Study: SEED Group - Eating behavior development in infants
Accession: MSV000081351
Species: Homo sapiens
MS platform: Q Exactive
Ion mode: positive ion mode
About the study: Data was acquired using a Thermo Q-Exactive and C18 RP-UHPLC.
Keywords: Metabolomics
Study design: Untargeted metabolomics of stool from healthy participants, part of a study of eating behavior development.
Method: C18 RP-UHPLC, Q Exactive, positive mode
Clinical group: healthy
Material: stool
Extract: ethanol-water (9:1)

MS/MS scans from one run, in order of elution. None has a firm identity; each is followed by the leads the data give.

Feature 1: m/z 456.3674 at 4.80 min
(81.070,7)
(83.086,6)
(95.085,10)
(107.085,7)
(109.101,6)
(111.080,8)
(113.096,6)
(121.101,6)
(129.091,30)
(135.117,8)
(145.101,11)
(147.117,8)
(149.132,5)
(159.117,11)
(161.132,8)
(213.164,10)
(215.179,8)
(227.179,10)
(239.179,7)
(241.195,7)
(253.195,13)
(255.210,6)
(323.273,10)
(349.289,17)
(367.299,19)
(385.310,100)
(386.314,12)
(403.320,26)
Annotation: [M+NH4]+ of C26H46O5; a weak lead is CC(O)C(O)CCC(C)C1CCC2C3C(O)CC4CC(O)CCC4(C)C3CC(O)C12C or something close to it. Class: Steroids and steroid derivatives. Estimated probability 0.52.
Possible structures for C26H46O5 [M+NH4]+ (probability): CC(O)C(O)CCC(C)C1CCC2C3C(O)CC4CC(O)CCC4(C)C3CC(O)C12C 22%; CC(CCC(O)CCO)C1CCC2C3C(O)CC4CC(O)CCC4(C)C3CC(O)C12C 13%; none of these 65%
Peaks: 403.320: C26H43O3+; 385.310: C26H41O2+; 367.299: C26H39O+; 323.273: C24H35+; 241.195: C18H25+; 239.179: C18H23+; 227.179: C17H23+; 215.179: C16H23+; 213.164: C16H21+; 161.132: C12H17+; 159.117: C12H15+; 149.132: C11H17+; 147.117: C11H15+; 145.101: C11H13+; 135.117: C10H15+; 129.091: C7H13O2+; 121.101: C9H13+; 113.096: C7H13O+; 111.080: C7H11O+; 109.101: C8H13+; 107.085: C8H11+; 95.085: C7H11+; 83.086: C6H11+; 81.070: C6H9+

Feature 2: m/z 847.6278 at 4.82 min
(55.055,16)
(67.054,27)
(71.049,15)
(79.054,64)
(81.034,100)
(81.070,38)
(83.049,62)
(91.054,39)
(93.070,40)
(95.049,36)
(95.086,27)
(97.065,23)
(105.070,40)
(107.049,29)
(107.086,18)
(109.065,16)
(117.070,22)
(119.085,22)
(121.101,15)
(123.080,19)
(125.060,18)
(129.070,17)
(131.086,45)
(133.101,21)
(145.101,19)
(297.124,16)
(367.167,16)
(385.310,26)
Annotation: By mass alone: 145.101 C11H13+, 131.086 C10H11+, 129.070 C10H9+, 125.060 C7H9O2+, 121.101 C9H13+, 119.085 C9H11+, 117.070 C9H9+, 107.086 C8H11+, 105.070 C8H9+, 95.086 C7H11+, 93.070 C7H9+, 91.054 C7H7+, 81.070 C6H9+, 81.034 C5H5O+, 79.054 C6H7+, 71.049 C4H7O+, 67.054 C5H7+, 55.055 C4H7+. Possible markers: 91.054 (benzyl or tropylium).

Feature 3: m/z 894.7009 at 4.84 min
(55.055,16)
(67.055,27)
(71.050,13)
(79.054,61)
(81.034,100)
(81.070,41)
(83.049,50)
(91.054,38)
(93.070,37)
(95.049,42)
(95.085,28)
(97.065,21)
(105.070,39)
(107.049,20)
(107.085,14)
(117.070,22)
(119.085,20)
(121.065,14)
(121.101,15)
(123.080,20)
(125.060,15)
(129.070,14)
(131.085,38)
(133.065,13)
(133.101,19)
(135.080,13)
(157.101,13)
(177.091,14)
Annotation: Likely formula C26H46O5 ([2M+NH4]+, ion C52H96NO10+). Another ion of the same compound would help confirm this. Estimated probability 0.79.
Peaks: 177.091: C11H13O2+; 157.101: C12H13+; 135.080: C9H11O+; 133.065: C9H9O+; 131.085: C10H11+; 129.070: C10H9+; 125.060: C7H9O2+; 123.080: C8H11O+; 121.101: C9H13+; 121.065: C8H9O+; 119.085: C9H11+; 117.070: C9H9+; 107.085: C8H11+; 107.049: C7H7O+; 105.070: C8H9+; 97.065: C6H9O+; 95.085: C7H11+; 95.049: C6H7O+; 93.070: C7H9+; 91.054: C7H7+; 83.049: C5H7O+; 81.070: C6H9+; 81.034: C5H5O+; 79.054: C6H7+; 71.050: C4H7O+; 67.055: C5H7+; 55.055: C4H7+

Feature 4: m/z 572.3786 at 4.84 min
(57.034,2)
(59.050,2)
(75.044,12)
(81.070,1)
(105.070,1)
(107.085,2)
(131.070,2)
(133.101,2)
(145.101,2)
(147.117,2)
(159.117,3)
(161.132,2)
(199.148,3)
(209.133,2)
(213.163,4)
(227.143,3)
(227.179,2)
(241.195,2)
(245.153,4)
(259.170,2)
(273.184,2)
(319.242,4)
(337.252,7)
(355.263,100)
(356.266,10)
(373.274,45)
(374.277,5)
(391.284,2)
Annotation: Likely formula C30H50O9 ([M+NH4]+, ion C30H54NO9+). Some main peaks are unassigned, so the spectrum may be mixed.

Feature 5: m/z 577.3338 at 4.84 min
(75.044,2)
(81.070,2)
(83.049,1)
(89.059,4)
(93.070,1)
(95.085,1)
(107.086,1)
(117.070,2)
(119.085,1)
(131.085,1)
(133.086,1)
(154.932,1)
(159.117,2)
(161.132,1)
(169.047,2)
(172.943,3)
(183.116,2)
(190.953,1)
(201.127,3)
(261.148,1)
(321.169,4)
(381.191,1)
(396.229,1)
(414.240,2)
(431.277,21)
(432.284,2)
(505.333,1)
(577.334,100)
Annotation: Likely formula C30H50O9 ([M+Na]+, ion C30H50NaO9+). Class: Steroids and steroid derivatives. Another ion of the same compound would help confirm this. Estimated probability 0.87.
Peaks: 577.334: C30H50NaO9+ precursor; 431.277: C24H40NaO5+; 381.191: C20H29O7+; 321.169: C18H25O5+; 261.148: C16H21O3+; 201.127: C14H17O+; 183.116: C14H15+; 169.047: C6H10NaO4+; 161.132: C12H17+; 159.117: C12H15+; 119.085: C9H11+; 117.070: C9H9+; 95.085: C7H11+; 93.070: C7H9+; 89.059: C4H9O2+; 83.049: C5H7O+; 81.070: C6H9+; 75.044: C3H7O2+

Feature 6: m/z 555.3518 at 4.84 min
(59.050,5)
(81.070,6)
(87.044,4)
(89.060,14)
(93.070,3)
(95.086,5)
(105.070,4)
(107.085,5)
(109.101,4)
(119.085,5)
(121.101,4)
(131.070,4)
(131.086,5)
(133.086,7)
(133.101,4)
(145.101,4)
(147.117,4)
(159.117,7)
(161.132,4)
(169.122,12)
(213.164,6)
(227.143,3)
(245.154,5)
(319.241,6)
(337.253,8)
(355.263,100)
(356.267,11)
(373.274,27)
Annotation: Likely formula C30H50O9 ([M+H]+, ion C30H51O9+). Some main peaks are unassigned, so the spectrum may be mixed.

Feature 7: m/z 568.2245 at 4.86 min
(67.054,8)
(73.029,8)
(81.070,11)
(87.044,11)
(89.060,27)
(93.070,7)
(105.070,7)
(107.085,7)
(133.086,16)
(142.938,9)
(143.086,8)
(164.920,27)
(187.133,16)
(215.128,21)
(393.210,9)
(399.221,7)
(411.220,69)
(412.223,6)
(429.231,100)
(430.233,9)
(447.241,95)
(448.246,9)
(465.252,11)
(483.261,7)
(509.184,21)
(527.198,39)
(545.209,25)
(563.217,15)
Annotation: By mass alone: 143.086 C11H11+, 107.085 C8H11+, 105.070 C8H9+, 93.070 C7H9+, 89.060 C4H9O2+, 87.044 C4H7O2+, 81.070 C6H9+, 73.029 C3H5O2+, 67.054 C5H7+. Possible markers: 89.060 (polyethylene glycol unit).

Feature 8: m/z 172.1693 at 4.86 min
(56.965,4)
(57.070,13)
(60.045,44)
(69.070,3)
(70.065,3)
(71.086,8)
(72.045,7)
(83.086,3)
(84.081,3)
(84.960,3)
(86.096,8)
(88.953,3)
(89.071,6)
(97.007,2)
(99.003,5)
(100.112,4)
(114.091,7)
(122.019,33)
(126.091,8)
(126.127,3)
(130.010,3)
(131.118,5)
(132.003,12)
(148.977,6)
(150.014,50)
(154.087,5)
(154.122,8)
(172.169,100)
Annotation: Likely formula C10H21NO ([M+H]+, ion C10H22NO+).

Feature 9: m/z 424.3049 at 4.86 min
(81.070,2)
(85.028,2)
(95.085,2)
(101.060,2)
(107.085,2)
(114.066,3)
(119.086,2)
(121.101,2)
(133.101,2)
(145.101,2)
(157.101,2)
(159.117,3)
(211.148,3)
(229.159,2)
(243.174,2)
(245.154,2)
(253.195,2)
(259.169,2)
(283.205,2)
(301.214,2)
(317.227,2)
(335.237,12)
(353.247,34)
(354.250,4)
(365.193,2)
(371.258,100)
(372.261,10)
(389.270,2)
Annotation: [M+NH4]+ of C24H38O5; probably 3-Dehydrocholic acid, CC(CCC(=O)O)C1CCC2C3C(O)CC4CC(=O)CCC4(C)C3CC(O)C12C or a near isomer. Class: Steroids and steroid derivatives. Estimated probability 0.88.
Possible structures for C24H38O5 [M+NH4]+ (probability): 3-Dehydrocholic acid, CC(CCC(=O)O)C1CCC2C3C(O)CC4CC(=O)CCC4(C)C3CC(O)C12C 31%; none of these 69%
Peaks: 371.258: C24H35O3+; 353.247: C24H33O2+; 335.237: C24H31O+

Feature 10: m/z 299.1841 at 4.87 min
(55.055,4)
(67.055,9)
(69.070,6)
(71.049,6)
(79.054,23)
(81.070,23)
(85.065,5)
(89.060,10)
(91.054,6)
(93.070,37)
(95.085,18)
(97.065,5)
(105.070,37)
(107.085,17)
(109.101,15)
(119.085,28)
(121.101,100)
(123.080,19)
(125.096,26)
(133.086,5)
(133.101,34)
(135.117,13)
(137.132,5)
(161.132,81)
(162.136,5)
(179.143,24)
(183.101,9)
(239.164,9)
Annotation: Likely formula C16H26O5 ([M+H]+, ion C16H27O5+). Estimated probability 0.75.
Peaks: 239.164: C14H23O3+; 183.101: C10H15O3+; 179.143: C12H19O+; 161.132: C12H17+; 137.132: C10H17+; 135.117: C10H15+; 125.096: C8H13O+; 123.080: C8H11O+; 121.101: C9H13+; 119.085: C9H11+; 109.101: C8H13+; 107.085: C8H11+; 105.070: C8H9+; 97.065: C6H9O+; 95.085: C7H11+; 93.070: C7H9+; 91.054: C7H7+; 89.060: C4H9O2+; 85.065: C5H9O+; 81.070: C6H9+; 79.054: C6H7+; 71.049: C4H7O+; 69.070: C5H9+; 67.055: C5H7+; 55.055: C4H7+

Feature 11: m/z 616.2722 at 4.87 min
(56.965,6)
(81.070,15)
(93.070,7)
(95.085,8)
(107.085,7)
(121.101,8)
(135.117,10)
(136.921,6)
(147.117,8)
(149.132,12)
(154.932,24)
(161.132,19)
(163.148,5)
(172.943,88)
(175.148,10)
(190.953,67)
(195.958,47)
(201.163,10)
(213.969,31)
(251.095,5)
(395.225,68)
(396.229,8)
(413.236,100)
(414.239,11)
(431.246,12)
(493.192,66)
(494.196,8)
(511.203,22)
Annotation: By mass alone: 163.148 C12H19+, 161.132 C12H17+, 149.132 C11H17+, 147.117 C11H15+, 135.117 C10H15+, 121.101 C9H13+, 107.085 C8H11+, 95.085 C7H11+, 93.070 C7H9+, 81.070 C6H9+.

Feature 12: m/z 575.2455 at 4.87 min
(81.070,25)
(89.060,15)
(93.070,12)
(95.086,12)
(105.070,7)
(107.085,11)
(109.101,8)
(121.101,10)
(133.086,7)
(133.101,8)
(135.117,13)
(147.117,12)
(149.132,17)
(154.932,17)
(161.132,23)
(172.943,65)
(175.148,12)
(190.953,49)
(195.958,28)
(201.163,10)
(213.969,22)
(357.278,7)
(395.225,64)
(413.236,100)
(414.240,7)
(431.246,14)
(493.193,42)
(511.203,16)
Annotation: By mass alone: 161.132 C12H17+, 149.132 C11H17+, 147.117 C11H15+, 135.117 C10H15+, 121.101 C9H13+, 109.101 C8H13+, 107.085 C8H11+, 105.070 C8H9+, 95.086 C7H11+, 93.070 C7H9+, 89.060 C4H9O2+, 81.070 C6H9+.

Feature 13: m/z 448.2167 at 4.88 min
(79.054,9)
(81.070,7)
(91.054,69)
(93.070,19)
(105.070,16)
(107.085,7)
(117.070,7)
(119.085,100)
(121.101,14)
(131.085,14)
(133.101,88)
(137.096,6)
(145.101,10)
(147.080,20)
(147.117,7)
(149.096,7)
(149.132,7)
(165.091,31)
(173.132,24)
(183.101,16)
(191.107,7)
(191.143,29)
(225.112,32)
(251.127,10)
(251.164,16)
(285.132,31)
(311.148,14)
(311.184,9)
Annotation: Likely formula C20H30O10 ([M+NH4]+, ion C20H34NO10+). Estimated probability 0.81.
Possible structures for C20H30O10 [M+NH4]+ (probability): CC(=O)OC(C)CC(CC(CC1CC(OC(C)=O)CC(=O)O1)OC(C)=O)OC(C)=O 29%; CC(=O)OCC1C(COC(C)=O)C(COC(C)=O)C(COC(C)=O)C1COC(C)=O 3%; none of these 68%
Peaks: 311.184: C17H27O5+; 311.148: C16H23O6+; 285.132: C14H21O6+; 251.164: C15H23O3+; 251.127: C14H19O4+; 225.112: C12H17O4+; 191.143: C13H19O+; 191.107: C12H15O2+; 183.101: C10H15O3+; 173.132: C13H17+; 165.091: C10H13O2+; 149.132: C11H17+; 149.096: C10H13O+; 147.117: C11H15+; 147.080: C10H11O+; 145.101: C11H13+; 137.096: C9H13O+; 131.085: C10H11+; 121.101: C9H13+; 119.085: C9H11+; 117.070: C9H9+; 107.085: C8H11+; 105.070: C8H9+; 93.070: C7H9+; 91.054: C7H7+; 81.070: C6H9+; 79.054: C6H7+

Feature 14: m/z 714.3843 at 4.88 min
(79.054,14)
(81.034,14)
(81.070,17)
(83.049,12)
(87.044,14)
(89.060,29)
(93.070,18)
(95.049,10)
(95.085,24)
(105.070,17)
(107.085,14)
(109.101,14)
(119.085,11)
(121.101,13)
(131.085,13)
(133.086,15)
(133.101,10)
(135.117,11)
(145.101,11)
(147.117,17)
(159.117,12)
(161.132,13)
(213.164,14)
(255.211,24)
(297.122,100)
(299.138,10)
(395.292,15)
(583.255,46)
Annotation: By mass alone: 161.132 C12H17+, 159.117 C12H15+, 147.117 C11H15+, 145.101 C11H13+, 135.117 C10H15+, 131.085 C10H11+, 121.101 C9H13+, 119.085 C9H11+, 109.101 C8H13+, 107.085 C8H11+, 105.070 C8H9+, 95.085 C7H11+, 93.070 C7H9+, 89.060 C4H9O2+, 87.044 C4H7O2+, 81.070 C6H9+, 81.034 C5H5O+, 79.054 C6H7+. Possible markers: 89.060 (polyethylene glycol unit).

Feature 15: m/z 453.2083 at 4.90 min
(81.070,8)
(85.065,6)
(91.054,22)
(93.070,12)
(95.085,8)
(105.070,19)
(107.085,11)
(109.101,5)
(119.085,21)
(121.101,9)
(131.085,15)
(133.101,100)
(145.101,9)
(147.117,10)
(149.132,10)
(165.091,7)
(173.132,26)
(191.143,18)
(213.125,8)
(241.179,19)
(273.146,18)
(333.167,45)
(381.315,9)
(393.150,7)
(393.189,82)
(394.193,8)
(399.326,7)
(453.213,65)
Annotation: Formula candidates: C21H34NaO9+ (score 0.17, explains 97%). Mass differences fit C2H4O2 to 393.189, C6H12O6 to 273.146. By mass alone: 173.132 C13H17+, 149.132 C11H17+, 147.117 C11H15+, 145.101 C11H13+, 131.085 C10H11+, 121.101 C9H13+, 119.085 C9H11+, 109.101 C8H13+, 107.085 C8H11+, 105.070 C8H9+, 95.085 C7H11+, 93.070 C7H9+, 91.054 C7H7+, 81.070 C6H9+. Possible markers: 91.054 (benzyl or tropylium).

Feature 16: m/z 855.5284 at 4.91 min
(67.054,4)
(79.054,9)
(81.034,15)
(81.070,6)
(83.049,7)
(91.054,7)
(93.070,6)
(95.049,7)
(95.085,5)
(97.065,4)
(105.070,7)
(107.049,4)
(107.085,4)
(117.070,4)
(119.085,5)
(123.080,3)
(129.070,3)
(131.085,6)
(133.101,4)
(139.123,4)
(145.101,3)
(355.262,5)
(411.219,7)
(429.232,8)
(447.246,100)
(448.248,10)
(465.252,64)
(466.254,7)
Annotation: By mass alone: 131.085 C10H11+, 119.085 C9H11+, 105.070 C8H9+, 93.070 C7H9+, 91.054 C7H7+, 81.070 C6H9+, 79.054 C6H7+.

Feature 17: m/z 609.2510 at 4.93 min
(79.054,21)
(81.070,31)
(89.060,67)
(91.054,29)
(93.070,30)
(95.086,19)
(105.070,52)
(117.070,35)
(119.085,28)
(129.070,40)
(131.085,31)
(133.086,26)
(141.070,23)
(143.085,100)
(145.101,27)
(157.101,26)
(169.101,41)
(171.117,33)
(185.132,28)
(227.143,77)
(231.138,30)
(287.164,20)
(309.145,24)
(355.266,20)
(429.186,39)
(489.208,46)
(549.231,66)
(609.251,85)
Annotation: Likely formula C28H42O13 ([M+Na]+, ion C28H42NaO13+). Estimated probability 0.83.
Peaks: 609.251: C28H42NaO13+ precursor; 549.231: C26H38NaO11+; 489.208: C24H34NaO9+; 429.186: C22H30NaO7+; 309.145: C18H22NaO3+; 287.164: C18H23O3+; 231.138: C15H19O2+; 227.143: C16H19O+; 185.132: C14H17+; 171.117: C13H15+; 169.101: C13H13+; 157.101: C12H13+; 145.101: C11H13+; 143.085: C11H11+; 141.070: C11H9+; 131.085: C10H11+; 129.070: C10H9+; 119.085: C9H11+; 117.070: C9H9+; 105.070: C8H9+; 95.086: C7H11+; 93.070: C7H9+; 91.054: C7H7+; 89.060: C4H9O2+; 81.070: C6H9+; 79.054: C6H7+

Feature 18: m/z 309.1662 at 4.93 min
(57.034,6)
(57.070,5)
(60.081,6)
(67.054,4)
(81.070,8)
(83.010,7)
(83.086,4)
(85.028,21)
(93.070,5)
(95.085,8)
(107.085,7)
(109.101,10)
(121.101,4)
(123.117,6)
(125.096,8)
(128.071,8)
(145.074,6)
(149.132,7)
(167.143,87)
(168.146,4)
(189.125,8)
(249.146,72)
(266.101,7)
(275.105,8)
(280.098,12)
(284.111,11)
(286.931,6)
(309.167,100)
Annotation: Tentative composition C15H26NaO5+. A better scan would help confirm this. Estimated probability 0.69.
Peaks: 309.167: C15H26NaO5+ precursor; 249.146: C13H22NaO3+; 189.125: C11H18NaO+; 167.143: C11H19O+; 149.132: C11H17+; 125.096: C8H13O+; 123.117: C9H15+; 121.101: C9H13+; 109.101: C8H13+; 107.085: C8H11+; 95.085: C7H11+; 93.070: C7H9+; 85.028: C4H5O2+; 83.086: C6H11+; 83.010: C2H4NaO2+; 81.070: C6H9+; 67.054: C5H7+; 57.070: C4H9+; 57.034: C3H5O+

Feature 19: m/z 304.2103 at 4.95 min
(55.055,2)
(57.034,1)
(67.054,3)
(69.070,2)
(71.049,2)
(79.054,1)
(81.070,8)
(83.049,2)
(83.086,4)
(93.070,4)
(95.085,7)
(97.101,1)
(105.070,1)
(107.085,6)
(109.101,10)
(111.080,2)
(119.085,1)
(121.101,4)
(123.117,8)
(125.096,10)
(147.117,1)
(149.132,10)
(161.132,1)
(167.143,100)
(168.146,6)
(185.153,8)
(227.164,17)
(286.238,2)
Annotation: Likely formula C15H26O5 ([M+NH4]+, ion C15H30NO5+). Estimated probability 0.81.
Peaks: 227.164: C13H23O3+; 185.153: C11H21O2+; 167.143: C11H19O+; 149.132: C11H17+; 125.096: C8H13O+; 123.117: C9H15+; 121.101: C9H13+; 109.101: C8H13+; 107.085: C8H11+; 95.085: C7H11+; 81.070: C6H9+
